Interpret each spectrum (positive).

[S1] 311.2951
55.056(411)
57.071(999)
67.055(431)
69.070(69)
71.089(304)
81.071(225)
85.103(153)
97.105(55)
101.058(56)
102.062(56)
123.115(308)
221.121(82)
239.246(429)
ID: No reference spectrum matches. No confident formula. Small ions: 81.071 C6H9+, 69.070 C5H9+. RT 3.9 min.

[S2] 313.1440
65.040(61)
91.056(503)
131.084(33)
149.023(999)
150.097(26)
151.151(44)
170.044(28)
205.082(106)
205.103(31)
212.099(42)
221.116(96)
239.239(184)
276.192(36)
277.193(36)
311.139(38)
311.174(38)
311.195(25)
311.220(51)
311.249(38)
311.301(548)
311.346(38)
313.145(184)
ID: Tentatively Benzyl butyl phthalate, CCCCOC(=O)c1ccccc1C(=O)OCc1ccccc1 or a related isomer (C19H20O4, [M+H]+). RT 3.9 min.

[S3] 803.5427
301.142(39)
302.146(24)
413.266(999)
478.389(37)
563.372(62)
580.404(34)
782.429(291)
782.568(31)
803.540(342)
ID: Best ion formula, uncertain: C48H76NaO8+. Class: Steroids and steroid derivatives. RT 3.9 min.
Annotated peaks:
  413.266 C24H38NaO4+
  803.540 C48H76NaO8+ (precursor)

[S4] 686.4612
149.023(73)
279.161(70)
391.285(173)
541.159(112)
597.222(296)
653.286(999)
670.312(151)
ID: Best ion formula, uncertain: C40H64NO8+. This ion alone may not settle the call. Much of the strong signal is not assigned to this ion. RT 3.7 min.

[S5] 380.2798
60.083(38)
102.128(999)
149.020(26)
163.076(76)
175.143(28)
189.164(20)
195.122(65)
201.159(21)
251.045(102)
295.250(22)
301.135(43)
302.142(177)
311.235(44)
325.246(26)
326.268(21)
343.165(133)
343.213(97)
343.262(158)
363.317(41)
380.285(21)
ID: Best ion formula, uncertain: C22H38NO4+. RT 3.8 min.
Annotated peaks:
  102.128 C6H16N+
  163.076 C10H11O2+

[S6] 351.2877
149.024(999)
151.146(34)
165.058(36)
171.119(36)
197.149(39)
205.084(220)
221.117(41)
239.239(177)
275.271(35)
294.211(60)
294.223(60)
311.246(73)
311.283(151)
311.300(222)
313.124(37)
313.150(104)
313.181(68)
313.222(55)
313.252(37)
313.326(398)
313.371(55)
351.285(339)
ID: Composition C20H40NaO3+; not identified further. This ion alone may not settle the call. RT 3.9 min.

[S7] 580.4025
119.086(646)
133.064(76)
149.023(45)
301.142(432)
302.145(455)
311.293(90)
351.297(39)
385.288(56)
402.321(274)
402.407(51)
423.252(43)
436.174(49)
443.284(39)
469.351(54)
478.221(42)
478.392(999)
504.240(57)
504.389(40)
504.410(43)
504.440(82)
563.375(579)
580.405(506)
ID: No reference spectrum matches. No confident formula. Losses from the precursor: NH3 to 563.375. Small ions: 119.086 C9H11+. RT 3.9 min.

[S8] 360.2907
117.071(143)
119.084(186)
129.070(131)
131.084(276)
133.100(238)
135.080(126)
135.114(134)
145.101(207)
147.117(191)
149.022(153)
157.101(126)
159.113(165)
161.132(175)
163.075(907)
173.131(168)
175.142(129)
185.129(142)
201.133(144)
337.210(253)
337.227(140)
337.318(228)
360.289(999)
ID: Composition C23H38NO2+; not identified further. This scan alone may not settle the call. RT 3.7 min.

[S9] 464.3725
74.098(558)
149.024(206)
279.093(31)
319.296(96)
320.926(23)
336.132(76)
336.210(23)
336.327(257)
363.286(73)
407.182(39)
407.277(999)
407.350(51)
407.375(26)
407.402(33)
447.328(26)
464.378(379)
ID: Best ion formula, uncertain: C28H50NO4+. This scan alone may not settle the call. RT 3.8 min.

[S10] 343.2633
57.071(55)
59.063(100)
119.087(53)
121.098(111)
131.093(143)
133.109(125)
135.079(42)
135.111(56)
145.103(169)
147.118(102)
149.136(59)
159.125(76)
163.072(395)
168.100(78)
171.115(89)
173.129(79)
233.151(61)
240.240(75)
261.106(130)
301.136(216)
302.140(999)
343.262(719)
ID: Best ion formula, uncertain: C23H35O2+. This ion alone may not settle the call. Much of the strong signal is not assigned to this ion. RT 3.8 min.

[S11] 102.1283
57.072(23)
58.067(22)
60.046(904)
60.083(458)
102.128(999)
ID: Best ion formula, uncertain: C6H16N+. RT 3.7 min.

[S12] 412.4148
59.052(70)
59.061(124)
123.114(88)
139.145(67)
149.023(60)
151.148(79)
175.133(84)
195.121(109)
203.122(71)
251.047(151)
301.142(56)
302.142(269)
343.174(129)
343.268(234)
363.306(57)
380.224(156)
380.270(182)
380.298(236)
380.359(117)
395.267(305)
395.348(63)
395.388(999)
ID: Best ion formula, uncertain: C26H54NO2+. Much of the strong signal is not assigned to this ion. RT 3.8 min.

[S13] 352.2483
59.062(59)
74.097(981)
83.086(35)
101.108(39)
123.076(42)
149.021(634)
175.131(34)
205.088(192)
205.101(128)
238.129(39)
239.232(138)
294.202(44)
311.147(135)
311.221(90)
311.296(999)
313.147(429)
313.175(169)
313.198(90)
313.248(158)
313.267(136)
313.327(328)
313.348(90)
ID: Best ion formula, uncertain: C20H34NO4+. Much of the strong signal is not assigned to this ion. RT 3.9 min.

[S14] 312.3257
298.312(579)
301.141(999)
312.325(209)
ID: Best ion formula, uncertain: C20H42NO+. Much of the strong signal is not assigned to this ion. RT 3.6 min.

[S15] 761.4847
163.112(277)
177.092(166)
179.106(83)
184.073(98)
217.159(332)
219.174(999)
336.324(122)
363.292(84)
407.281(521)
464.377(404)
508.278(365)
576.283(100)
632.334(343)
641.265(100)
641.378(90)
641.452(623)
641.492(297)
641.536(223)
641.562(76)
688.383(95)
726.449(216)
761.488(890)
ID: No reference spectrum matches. No confident formula. Losses from the precursor: H2O + NH3 to 726.449. Small ions: 163.112 C11H15O+. RT 3.8 min.

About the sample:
Species: Mus musculus
This injection: genotype: Abca1/Abcg1 double knockout, cone specific; time: 1 year old; material: retinal tissue
Study: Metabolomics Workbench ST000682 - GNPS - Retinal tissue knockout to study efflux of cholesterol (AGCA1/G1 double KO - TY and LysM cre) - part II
